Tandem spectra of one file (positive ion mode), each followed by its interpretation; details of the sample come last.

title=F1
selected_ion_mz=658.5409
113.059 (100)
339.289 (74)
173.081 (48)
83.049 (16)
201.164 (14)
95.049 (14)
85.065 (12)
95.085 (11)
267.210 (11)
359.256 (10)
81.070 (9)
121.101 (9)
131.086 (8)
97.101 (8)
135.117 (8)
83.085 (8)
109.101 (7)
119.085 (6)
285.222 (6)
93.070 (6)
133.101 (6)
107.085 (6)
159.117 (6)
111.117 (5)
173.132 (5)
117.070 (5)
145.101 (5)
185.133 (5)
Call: Fragment formulas: 339.289 C21H39O3+, 113.059 C6H9O2+. Best ion formula, uncertain: C41H72NO5+. The spectrum may be mixed. RT 862 s. Energy setting: 30.

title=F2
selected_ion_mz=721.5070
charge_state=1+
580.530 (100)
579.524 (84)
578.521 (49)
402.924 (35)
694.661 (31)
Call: Best ion formula, uncertain: C44H70N2O4P+. Another ion of the same compound would help confirm this. RT 862 s. Energy setting: 30.

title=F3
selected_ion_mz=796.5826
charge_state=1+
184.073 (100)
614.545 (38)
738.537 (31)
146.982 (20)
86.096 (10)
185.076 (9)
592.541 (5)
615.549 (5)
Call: C45H83NO8P+; most likely C45H82NO8P as [M+H]+. No structure assigned. Likely class: Glycerophospholipids. A better scan would help confirm this. RT 862 s. Energy setting: 30.

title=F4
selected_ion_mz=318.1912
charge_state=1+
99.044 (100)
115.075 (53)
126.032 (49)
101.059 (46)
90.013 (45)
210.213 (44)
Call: Composition C15H28NO6+; not identified further. A better scan would help confirm this. RT 862 s. Energy setting: 30.

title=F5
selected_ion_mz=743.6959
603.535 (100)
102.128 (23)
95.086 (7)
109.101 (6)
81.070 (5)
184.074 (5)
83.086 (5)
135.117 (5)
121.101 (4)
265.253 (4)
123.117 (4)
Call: Small ions: 109.101 C8H13+, 102.128 C6H16N+, 95.086 C7H11+, 83.086 C6H11+, 81.070 C6H9+. Formula: undetermined. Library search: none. RT 862 s. Energy setting: 30.

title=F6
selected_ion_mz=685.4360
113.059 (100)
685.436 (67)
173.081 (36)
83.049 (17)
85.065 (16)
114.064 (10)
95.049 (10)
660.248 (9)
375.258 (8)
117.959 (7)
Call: Best ion formula, uncertain: C42H63NaO4P+. Another ion of the same compound would help confirm this. The spectrum may be mixed. RT 863 s. Energy setting: 30.

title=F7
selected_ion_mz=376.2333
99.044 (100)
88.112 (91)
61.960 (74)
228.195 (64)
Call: Best ion formula, uncertain: C18H34NO7+. A better scan would help confirm this. RT 863 s. Energy setting: 30.

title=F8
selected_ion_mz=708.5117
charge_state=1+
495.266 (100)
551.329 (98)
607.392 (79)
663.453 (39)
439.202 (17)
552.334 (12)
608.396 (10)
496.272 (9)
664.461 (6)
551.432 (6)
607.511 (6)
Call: Precursor loses C2H7N to 663.453. Tentative formulas, best first: C44H71NO4P+ (score 0.30, explains 92%). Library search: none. RT 863 s. Energy setting: 30.

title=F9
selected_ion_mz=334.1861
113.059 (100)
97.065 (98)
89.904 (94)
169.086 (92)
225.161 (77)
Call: C15H28NO7+; most likely C15H24O7 as [M+NH4]+. No structure assigned. A better scan would help confirm this. RT 863 s. Energy setting: 30.

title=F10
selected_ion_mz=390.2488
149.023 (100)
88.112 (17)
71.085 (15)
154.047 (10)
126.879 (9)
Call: Small ions: 88.112 C5H14N+, 71.085 C5H11+. Formula: undetermined. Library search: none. RT 864 s. Energy setting: 30.

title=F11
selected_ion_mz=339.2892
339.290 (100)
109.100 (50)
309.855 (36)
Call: Composition C21H39O3+; not identified further. A better scan would help confirm this. RT 864 s. Energy setting: 30.

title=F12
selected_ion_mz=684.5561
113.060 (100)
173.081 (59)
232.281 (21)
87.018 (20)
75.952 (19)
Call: Main product ions: 173.081 C8H13O4+, 113.060 C6H9O2+. Best ion formula, uncertain: C43H74NO5+. The spectrum may be mixed. RT 865 s. Energy setting: 30.

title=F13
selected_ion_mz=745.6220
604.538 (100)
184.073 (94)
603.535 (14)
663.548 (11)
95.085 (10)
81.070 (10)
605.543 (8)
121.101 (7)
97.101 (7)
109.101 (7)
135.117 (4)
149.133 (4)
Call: Best ion formula, uncertain: C42H86N2O6P+. The spectrum may be mixed. RT 866 s. Energy setting: 30.

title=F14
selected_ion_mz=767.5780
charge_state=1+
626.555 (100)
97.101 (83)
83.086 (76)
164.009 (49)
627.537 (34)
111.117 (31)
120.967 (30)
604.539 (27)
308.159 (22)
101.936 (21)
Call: Small ions: 111.117 C8H15+, 97.101 C7H13+, 83.086 C6H11+. Formula: undetermined. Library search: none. RT 866 s. Energy setting: 30.

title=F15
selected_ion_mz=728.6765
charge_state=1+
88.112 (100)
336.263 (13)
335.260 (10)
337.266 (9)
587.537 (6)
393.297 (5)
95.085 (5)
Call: Small ions: 88.112 C5H14N+. Tentative formulas, best first: C44H90NO6+ (score 0.77, explains 60%). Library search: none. RT 866 s. Energy setting: 30.

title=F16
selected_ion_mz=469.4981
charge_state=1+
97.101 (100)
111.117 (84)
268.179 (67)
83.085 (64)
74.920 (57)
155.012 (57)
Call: C31H65O2+; most likely C31H64O2 as [M+H]+. No structure assigned. Likely class: Fatty Acyls. A better scan would help confirm this. RT 866 s. Energy setting: 30.
Candidates for C31H64O2 [M+H]+, with the chance of each: hentriacontane-1,16-diol, CCCCCCCCCCCCCCCC(O)CCCCCCCCCCCCCCCO 6% | OCCCCCCCCCCCCCCCCCCCCCCCCCCCCCCCO (in silico) 5% | none of these 89%

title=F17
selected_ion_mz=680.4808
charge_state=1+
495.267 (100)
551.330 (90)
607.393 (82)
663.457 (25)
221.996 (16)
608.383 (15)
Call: Composition C42H67NO4P+; not identified further. RT 867 s. Energy setting: 30.

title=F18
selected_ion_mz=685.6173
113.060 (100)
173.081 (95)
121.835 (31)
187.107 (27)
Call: Best ion formula, uncertain: C41H82NO6+. What was isolated is the M+1 isotope of that ion. RT 867 s. Energy setting: 30.

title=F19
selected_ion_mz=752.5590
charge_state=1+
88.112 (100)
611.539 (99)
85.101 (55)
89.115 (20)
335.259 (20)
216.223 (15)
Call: Precursor loses C2H8NO4P to 611.539. Fragment formulas: 611.539 C41H71O3+, 88.112 C5H14N+. Probably PE O-38:5, C43H78NO7P, as [M+H]+. RT 867 s. Energy setting: 30.

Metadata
Organism or sample type: Caenorhabditis elegans
Instrument: Thermo Orbitrap ID-X Tribrid
Run details: genotype: wild type; material: whole worms (day 1 adults); time: day 1 adult; method: positive mode lipidomics, C18; medium: NGM plates with OP50, 51 mM NaCl; chromatography: Reversed phase; Thermo Accucore Vanquish C18+ UHPLC (100 x 2.1mm, 1.5um)
Project: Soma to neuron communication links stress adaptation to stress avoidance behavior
